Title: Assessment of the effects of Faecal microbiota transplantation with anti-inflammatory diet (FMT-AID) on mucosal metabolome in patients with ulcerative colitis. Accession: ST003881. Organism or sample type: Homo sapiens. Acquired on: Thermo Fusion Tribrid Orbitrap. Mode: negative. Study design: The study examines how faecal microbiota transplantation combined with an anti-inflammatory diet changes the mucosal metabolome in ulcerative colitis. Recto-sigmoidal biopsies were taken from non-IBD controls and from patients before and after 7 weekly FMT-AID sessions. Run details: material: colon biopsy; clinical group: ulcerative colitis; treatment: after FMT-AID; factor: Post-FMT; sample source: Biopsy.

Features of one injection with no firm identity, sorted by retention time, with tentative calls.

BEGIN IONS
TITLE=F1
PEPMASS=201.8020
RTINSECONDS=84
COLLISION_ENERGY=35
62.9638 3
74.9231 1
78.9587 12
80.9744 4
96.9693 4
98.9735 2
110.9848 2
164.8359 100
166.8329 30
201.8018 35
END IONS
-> Reads as inorganic or metal-containing ion.

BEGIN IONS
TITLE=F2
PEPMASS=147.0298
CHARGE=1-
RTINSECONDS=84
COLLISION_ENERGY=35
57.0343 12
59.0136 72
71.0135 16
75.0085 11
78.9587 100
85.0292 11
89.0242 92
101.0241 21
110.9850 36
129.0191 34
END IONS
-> Ion formula C5H7O5-; adduct and structure open.
Peaks: 57.0343 = C3H5O- loss of C2H2O4; 59.0136 = C2H3O2- loss of C3H4O3; 71.0135 = C3H3O2- loss of C2H4O3; 75.0085 = C2H3O3- loss of C3H4O2; 85.0292 = C4H5O2- loss of CH2O3; 89.0242 = C3H5O3- loss of C2H2O2; 101.0241 = C4H5O3- loss of CH2O2; 129.0191 = C5H5O4- loss of H2O

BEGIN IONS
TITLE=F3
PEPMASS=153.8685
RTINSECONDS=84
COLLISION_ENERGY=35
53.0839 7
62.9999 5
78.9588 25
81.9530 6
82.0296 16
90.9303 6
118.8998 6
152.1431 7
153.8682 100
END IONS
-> Reads as inorganic or metal-containing ion. This scan alone may not settle the call.

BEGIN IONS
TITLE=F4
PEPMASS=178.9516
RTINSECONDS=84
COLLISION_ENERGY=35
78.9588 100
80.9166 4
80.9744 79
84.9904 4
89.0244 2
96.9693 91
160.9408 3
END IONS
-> Reads as inorganic or metal-containing ion.

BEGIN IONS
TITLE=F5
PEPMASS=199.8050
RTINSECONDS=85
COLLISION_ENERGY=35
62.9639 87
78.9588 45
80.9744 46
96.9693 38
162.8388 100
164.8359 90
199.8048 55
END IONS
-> Reads as inorganic or metal-containing ion.

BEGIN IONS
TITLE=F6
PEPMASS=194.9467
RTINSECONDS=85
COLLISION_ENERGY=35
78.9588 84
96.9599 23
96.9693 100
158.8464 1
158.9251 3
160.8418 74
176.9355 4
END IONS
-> Reads as inorganic or metal-containing ion.

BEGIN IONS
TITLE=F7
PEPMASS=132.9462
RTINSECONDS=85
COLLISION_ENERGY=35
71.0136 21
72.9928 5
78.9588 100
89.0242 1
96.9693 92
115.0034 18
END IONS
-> Reads as inorganic or metal-containing ion. The spectrum may be mixed.

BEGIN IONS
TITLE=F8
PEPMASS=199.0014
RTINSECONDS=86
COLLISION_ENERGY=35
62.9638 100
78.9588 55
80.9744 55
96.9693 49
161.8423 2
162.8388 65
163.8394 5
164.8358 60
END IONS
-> Tentatively Erythrose 4-phosphate, O=CC(O)C(O)COP(=O)(O)O (C4H9O7P, [M-H]-). The spectrum may be mixed.
Possible structures for C4H9O7P [M-H]- (probability): Erythrose 4-phosphate, O=CC(O)C(O)COP(=O)(O)O, p=68%; none of these, p=32%
Peaks: 78.9588 = O3P-; 80.9744 = H2O3P-; 96.9693 = H2O4P-

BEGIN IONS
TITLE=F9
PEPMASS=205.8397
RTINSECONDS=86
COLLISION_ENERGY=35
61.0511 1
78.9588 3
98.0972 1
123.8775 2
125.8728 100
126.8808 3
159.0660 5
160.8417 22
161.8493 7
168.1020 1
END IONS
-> Reads as inorganic or metal-containing ion.

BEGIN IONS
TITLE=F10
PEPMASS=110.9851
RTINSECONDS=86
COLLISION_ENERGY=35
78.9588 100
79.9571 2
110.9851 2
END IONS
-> Likely Methyl dihydrogen phosphate, COP(=O)(O)O (CH5O4P, [M-H]-).
Possible structures for CH5O4P [M-H]- (probability): Methyl dihydrogen phosphate, COP(=O)(O)O, p=75%; none of these, p=25%
Peaks: 78.9588 = O3P- metaphosphate; 110.9851 = CH4O4P- precursor

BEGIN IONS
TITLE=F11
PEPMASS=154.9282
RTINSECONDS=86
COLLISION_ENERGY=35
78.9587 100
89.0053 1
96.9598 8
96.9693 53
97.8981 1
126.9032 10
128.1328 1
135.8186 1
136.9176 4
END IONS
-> Reads as inorganic or metal-containing ion.

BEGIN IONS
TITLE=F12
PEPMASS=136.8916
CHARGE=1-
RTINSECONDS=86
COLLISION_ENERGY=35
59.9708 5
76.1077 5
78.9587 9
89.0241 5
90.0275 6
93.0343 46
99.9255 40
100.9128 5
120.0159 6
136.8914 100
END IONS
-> Reads as inorganic or metal-containing ion.

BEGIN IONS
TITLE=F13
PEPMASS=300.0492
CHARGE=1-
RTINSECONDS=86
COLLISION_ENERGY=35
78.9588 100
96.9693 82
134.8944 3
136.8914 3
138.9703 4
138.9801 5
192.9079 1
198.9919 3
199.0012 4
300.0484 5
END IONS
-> Tentatively N-Acetyl-D-Glucosamine 6-Phosphate, CC(=O)NC1C(O)OC(COP(=O)(O)O)C(O)C1O (C8H16NO9P, [M-H]-).
Possible structures for C8H16NO9P [M-H]- (probability): N-Acetyl-D-Glucosamine 6-Phosphate, CC(=O)NC1C(O)OC(COP(=O)(O)O)C(O)C1O, p=61%; CC(=O)NC(C=O)C(O)C(O)C(O)COP(=O)(O)O, p=7%; none of these, p=32%
Peaks: 78.9588 = O3P-; 96.9693 = H2O4P-; 138.9801 = C2H4O5P-; 199.0012 = C4H8O7P-; 300.0484 = C8H15NO9P- precursor

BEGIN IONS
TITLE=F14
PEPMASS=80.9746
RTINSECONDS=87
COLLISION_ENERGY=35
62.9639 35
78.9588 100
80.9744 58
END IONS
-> Ion formula H2O3P-; adduct and structure open. Possibly formed in the source.

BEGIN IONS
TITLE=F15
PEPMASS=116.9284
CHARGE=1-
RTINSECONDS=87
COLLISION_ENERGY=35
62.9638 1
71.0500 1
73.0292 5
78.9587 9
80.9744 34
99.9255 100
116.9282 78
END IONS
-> Reads as inorganic or metal-containing ion.

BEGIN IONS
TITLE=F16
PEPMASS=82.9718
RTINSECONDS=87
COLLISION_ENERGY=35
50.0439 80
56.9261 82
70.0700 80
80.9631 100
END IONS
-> Reads as inorganic or metal-containing ion. This scan alone may not settle the call.

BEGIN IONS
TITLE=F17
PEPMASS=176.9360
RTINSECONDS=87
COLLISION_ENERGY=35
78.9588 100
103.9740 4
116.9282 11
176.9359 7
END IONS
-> Reads as inorganic or metal-containing ion. This scan alone may not settle the call.

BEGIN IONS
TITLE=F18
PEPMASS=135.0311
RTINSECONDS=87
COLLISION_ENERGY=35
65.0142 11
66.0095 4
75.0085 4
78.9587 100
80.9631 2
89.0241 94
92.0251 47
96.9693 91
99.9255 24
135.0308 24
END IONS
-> Ion formula C5H3N4O-; adduct and structure open. This scan alone may not settle the call. The spectrum may be mixed.

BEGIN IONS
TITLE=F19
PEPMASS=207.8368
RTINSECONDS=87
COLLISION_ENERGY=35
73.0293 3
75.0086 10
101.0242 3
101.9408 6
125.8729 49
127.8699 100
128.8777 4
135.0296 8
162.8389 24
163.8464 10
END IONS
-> Reads as inorganic or metal-containing ion.

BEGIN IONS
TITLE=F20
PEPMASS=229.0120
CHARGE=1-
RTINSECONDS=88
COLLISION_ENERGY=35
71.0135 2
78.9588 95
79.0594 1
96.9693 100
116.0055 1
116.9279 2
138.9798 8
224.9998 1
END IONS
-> Tentatively Ribose-5-phosphate, O=CC(O)C(O)C(O)COP(=O)(O)O (C5H11O8P, [M-H]-).
Possible structures for C5H11O8P [M-H]- (probability): Ribose-5-phosphate, O=CC(O)C(O)C(O)COP(=O)(O)O, p=59%; Ribose 5-phosphate, O=P(O)(O)OCC1OC(O)C(O)C1O, p=8%; none of these, p=33%
Peaks: 78.9588 = O3P-; 96.9693 = H2O4P-; 138.9798 = C2H4O5P- loss of C3H6O3

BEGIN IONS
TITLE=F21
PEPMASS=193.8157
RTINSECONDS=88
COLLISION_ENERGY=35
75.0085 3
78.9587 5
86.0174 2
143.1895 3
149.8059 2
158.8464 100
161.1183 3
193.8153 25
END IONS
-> Reads as inorganic or metal-containing ion. This scan alone may not settle the call.

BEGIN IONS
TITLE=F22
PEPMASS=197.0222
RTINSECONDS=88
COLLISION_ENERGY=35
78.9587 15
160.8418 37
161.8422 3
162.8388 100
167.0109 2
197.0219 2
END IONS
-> Reads as inorganic or metal-containing ion. The spectrum may be mixed.

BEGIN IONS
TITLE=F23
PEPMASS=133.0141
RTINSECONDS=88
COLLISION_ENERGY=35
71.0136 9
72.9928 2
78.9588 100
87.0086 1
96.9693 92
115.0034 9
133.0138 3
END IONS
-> Ion formula C4H5O5-; adduct and structure open. Much of the strong signal is not assigned to this ion. The spectrum may be mixed.

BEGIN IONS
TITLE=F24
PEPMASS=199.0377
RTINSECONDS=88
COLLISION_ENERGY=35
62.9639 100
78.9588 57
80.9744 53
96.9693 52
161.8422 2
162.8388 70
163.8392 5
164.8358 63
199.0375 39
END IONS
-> C5H12O6P-; most likely C5H13O6P as [M-H]-. No structure assigned.
Possible structures for C5H13O6P [M-H]- (probability): OCC(CO)(CO)COP(O)O, p=19%; [(2R,3S)-2,3,4-trihydroxypentyl] dihydrogen phosphite, CC(O)C(O)C(O)COP(O)O, p=6%; none of these, p=75%
Peaks: 78.9588 = O3P-; 80.9744 = H2O3P-; 96.9693 = H2O4P-; 199.0375 = C5H12O6P- precursor

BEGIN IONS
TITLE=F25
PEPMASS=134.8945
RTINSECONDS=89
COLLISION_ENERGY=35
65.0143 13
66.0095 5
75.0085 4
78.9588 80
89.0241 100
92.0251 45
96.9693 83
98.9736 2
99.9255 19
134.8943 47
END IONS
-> Reads as inorganic or metal-containing ion. This scan alone may not settle the call. The spectrum may be mixed.

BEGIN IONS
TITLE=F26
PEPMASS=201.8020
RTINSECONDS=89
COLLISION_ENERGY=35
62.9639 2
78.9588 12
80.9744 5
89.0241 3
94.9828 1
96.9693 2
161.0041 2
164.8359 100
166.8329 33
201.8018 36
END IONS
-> Reads as inorganic or metal-containing ion.

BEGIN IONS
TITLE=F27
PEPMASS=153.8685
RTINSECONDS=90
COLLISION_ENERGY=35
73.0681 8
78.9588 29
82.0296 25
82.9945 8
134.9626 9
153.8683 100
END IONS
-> Reads as inorganic or metal-containing ion. This scan alone may not settle the call.

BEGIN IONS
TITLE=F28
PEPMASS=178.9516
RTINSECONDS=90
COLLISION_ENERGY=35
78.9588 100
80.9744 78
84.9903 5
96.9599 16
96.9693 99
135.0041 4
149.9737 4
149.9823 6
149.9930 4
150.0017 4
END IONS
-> Reads as inorganic or metal-containing ion.

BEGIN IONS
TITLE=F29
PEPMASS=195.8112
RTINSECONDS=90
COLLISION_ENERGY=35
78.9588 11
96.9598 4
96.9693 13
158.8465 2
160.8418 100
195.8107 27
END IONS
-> Reads as inorganic or metal-containing ion.

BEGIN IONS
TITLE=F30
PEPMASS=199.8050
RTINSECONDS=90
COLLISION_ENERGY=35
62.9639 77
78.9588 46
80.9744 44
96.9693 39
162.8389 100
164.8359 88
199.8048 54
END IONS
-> Reads as inorganic or metal-containing ion.
